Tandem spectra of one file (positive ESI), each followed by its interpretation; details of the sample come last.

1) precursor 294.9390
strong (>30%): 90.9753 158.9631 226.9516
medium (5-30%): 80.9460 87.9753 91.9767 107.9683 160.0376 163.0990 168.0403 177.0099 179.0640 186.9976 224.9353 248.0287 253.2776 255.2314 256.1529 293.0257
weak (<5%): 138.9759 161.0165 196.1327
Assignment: Probably not a sample metabolite as such: salt cluster ion, C4O4F6Na3+. Observed at 14.1 min.

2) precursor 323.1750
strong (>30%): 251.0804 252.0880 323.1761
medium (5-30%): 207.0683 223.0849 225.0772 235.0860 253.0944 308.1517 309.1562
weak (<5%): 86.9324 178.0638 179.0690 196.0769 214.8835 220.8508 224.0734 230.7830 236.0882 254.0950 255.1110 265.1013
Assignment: [M+H]+ of C20H22N2O2; a weak lead is 1-(methylamino)-4-(pentylamino)anthracene-9,10-dione, CCCCCNc1ccc(NC)c2c1C(=O)c1ccccc1C2=O or something close to it. Observed at 6.5 min.
Peaks:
- 323.1761 C20H23N2O2+ precursor
- 308.1517 C19H20N2O2+•
- 253.0944 C15H13N2O2+ (C5H10 lost)
- 252.0880 C15H12N2O2+•
- 251.0804 C15H11N2O2+ (C5H12 lost)
- 235.0860 C15H11N2O+ (C5H12O lost)
- 225.0772 C14H11NO2+•
- 223.0849 C14H11N2O+
- 178.0638 C13H8N+
Structure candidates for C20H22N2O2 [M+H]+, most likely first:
- 0.18 1-(methylamino)-4-(pentylamino)anthracene-9,10-dione, CCCCCNc1ccc(NC)c2c1C(=O)c1ccccc1C2=O
- 0.82 something else

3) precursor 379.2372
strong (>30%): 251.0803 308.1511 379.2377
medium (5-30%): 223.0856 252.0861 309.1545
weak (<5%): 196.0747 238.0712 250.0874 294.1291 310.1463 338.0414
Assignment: Candidate ion formulas, none certain: C24H31N2O2+, score 0.56. The first would be C24H30N2O2 as [M+H]+. If C24H31N2O2+: peaks explained: 251.0803 C15H11N2O2+, 223.0856 C14H11N2O+. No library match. Observed at 9.0 min.

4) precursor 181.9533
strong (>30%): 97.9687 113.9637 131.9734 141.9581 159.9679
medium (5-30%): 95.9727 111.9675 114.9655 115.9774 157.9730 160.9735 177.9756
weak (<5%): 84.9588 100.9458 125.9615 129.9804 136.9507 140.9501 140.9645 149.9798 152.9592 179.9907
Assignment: Reads as inorganic or metal-containing ion. Observed at 15.0 min.

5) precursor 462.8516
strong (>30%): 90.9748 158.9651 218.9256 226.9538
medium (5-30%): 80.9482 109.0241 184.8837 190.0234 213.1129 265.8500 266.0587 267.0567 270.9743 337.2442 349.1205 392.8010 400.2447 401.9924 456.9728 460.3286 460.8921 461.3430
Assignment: Reads as inorganic or metal-containing ion. A better scan would help confirm this. Observed at 13.3 min.

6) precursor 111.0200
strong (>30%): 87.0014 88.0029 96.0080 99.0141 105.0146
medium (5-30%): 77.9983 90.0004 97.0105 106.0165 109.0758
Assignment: Formula: undetermined. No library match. Observed at 6.6 min.

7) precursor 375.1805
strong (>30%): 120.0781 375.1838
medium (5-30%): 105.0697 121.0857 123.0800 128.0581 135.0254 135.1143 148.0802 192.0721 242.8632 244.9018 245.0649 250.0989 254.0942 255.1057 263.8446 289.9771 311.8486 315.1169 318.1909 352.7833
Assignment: Formula: undetermined. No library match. Observed at 7.4 min.

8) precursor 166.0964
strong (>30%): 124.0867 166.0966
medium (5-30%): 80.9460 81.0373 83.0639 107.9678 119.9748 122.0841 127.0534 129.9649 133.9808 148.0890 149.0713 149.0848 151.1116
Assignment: Best ion formula, uncertain: C8H12N3O+. A better scan would help confirm this. Observed at 13.0 min.

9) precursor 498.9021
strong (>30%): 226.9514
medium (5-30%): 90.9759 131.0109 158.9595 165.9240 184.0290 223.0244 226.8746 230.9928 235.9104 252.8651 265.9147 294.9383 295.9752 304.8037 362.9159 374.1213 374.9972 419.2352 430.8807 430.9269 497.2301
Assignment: Reads as inorganic or metal-containing ion. A better scan would help confirm this. Observed at 14.3 min.

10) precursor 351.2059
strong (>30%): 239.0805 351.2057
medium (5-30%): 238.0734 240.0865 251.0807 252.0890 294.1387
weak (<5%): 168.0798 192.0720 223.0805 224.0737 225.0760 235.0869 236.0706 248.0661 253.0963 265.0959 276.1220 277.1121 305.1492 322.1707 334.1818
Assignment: Likely 1,4-Bis(butylamino)anthracene-9,10-dione, CCCCNc1ccc(NCCCC)c2c1C(=O)c1ccccc1C2=O or a close isomer (C22H26N2O2, [M+H]+). Observed at 6.8 min.
Peaks:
- 351.2057 C22H27N2O2+ precursor
- 253.0963 C15H13N2O2+ (C7H14 lost)
- 252.0890 C15H12N2O2+•
- 251.0807 C15H11N2O2+
- 239.0805 C14H11N2O2+
- 238.0734 C14H10N2O2+•
- 236.0706 C15H10NO2+
Structure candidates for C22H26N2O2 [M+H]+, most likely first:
- 0.09 1,4-Bis(butylamino)anthracene-9,10-dione, CCCCNc1ccc(NCCCC)c2c1C(=O)c1ccccc1C2=O
- 0.09 1-amino-4-(octylamino)anthracene-9,10-dione, CCCCCCCCNc1ccc(N)c2c1C(=O)c1ccccc1C2=O
- 0.82 something else

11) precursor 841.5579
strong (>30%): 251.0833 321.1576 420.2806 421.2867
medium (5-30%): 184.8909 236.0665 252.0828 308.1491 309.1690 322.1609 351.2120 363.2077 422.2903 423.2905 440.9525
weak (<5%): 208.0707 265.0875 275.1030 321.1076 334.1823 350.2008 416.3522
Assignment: Best ion formula, uncertain: C54H73N4O4+. This ion alone may not settle the call. Observed at 10.4 min.
Peaks:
- 421.2867 C32H37+
- 420.2806 C32H36+•
- 416.3522 C27H46NO2+
- 351.2120 C27H27+
- 321.1576 C20H21N2O2+
- 309.1690 C18H21N4O+
- 308.1491 C19H20N2O2+•
- 275.1030 C14H15N2O4+
- 251.0833 C20H11+
- 236.0665 C10H10N3O4+
- 208.0707 C9H10N3O3+

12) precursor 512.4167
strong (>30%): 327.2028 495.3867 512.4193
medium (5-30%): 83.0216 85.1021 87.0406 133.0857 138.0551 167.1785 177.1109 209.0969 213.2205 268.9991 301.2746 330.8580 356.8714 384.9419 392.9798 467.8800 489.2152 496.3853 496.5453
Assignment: Neutral losses: NH3 to 495.3867. Formula: undetermined. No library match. Observed at 5.8 min.

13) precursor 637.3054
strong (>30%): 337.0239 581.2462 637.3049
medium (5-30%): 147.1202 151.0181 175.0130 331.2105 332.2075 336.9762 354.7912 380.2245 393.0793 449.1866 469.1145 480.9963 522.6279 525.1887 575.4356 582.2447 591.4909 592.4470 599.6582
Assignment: Formula: undetermined. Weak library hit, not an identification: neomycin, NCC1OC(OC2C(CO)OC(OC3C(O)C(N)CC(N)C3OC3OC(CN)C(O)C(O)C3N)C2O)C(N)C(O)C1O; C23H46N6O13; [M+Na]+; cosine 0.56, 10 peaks. Observed at 7.7 min.

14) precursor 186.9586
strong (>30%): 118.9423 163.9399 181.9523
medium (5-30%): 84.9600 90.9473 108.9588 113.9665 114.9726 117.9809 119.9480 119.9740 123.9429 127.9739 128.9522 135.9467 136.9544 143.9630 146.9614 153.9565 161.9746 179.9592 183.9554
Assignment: Reads as inorganic or metal-containing ion. A better scan would help confirm this. Observed at 15.0 min.

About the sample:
Organism: Mus musculus
MS platform: maXis
Health: autism spectrum disorder model
Dataset: CalTech murine model autism study 1st set
MassIVE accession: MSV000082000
